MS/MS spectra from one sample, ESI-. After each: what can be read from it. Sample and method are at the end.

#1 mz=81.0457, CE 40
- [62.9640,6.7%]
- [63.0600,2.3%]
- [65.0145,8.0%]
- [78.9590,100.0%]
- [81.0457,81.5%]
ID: Best ion formula, uncertain: C4H5N2-. May be an in-source fragment. The spectrum may be mixed. RT = 172 s

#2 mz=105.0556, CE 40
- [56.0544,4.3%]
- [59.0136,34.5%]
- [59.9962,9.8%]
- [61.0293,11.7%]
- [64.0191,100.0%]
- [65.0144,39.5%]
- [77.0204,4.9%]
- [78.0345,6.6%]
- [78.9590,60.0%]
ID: Neutral losses: C2H6O to 59.0136. Small ions: 61.0293 C2H5O2-, 59.0136 C2H3O2-. Formula: undetermined. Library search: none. The spectrum may be mixed. RT = 172 s

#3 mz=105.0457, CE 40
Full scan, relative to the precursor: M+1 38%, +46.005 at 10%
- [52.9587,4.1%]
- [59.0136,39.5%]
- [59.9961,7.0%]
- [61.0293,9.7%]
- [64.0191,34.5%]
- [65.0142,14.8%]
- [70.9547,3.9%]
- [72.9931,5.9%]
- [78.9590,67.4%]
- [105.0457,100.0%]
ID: Small ions: 64.0191 C4H2N-. Formula: undetermined. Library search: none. RT = 175 s

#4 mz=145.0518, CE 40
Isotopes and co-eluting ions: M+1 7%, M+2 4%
- [71.0501,7.3%]
- [77.0143,8.8%] [C4HN2- loss of C3H4N2]
- [83.0501,14.0%]
- [87.0087,15.9%]
- [91.0299,5.8%] [C5H3N2- loss of C2H2N2]
- [99.0815,12.5%]
- [100.9258,8.3%]
- [101.0606,17.3%]
- [118.0411,100.0%] [C6H4N3- loss of HCN]
- [145.0515,66.7%] [C7H5N4- (precursor)]
ID: Likely formula C7H6N4 ([M-H]-, ion C7H5N4-). This scan alone may not settle the call. RT = 170 s

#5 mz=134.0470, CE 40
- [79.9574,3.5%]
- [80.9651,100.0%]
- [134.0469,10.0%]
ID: Best ion formula, uncertain: C5H4N5-. Much of the strong signal is not assigned to this ion. The spectrum may be mixed. RT = 173 s

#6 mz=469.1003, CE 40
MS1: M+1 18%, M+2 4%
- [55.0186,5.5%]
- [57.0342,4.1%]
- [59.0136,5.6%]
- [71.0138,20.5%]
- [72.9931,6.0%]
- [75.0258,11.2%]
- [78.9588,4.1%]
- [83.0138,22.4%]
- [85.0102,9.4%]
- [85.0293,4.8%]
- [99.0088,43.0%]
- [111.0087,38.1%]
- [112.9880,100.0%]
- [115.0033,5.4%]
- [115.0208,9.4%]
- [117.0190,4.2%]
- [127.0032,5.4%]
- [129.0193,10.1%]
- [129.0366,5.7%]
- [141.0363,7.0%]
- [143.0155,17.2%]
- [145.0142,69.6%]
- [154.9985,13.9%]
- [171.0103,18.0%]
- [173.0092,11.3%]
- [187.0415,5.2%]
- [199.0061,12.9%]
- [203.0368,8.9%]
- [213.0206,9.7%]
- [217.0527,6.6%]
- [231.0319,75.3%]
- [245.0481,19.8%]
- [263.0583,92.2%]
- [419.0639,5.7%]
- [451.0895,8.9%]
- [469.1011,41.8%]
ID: Small ions: 173.0092 C6H5O6-, 145.0142 C5H5O5-, 129.0193 C5H5O4-, 127.0032 C5H3O4-, 115.0033 C4H3O4-, 111.0087 C5H3O3-, 99.0088 C4H3O3-, 83.0138 C4H3O2-, 72.9931 C2HO3-, 71.0138 C3H3O2-, 59.0136 C2H3O2-, 55.0186 C3H3O-. Formula: undetermined. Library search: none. RT = 176 s

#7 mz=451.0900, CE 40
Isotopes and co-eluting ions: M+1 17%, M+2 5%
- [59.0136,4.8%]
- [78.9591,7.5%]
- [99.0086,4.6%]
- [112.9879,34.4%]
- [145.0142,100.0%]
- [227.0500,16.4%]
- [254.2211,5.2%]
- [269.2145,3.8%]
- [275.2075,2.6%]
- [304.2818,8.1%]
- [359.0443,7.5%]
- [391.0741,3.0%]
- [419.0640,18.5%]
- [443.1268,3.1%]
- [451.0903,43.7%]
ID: Neutral losses: CH4O to 419.0640. Small ions: 145.0142 C5H5O5-. Ranked ion formulas (unconfirmed): C17H23O12S-, score 0.15. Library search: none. RT = 176 s

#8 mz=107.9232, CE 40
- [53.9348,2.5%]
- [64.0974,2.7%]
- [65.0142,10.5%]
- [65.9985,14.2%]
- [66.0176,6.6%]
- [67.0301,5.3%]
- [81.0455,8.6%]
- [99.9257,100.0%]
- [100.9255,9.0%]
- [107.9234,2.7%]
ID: Formula: undetermined. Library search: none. The spectrum may be mixed. RT = 171 s

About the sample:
MS platform: Thermo Q Exactive HF-X Orbitrap
Method: data-dependent MS/MS, negative mode
Run type: pooled QC
Sample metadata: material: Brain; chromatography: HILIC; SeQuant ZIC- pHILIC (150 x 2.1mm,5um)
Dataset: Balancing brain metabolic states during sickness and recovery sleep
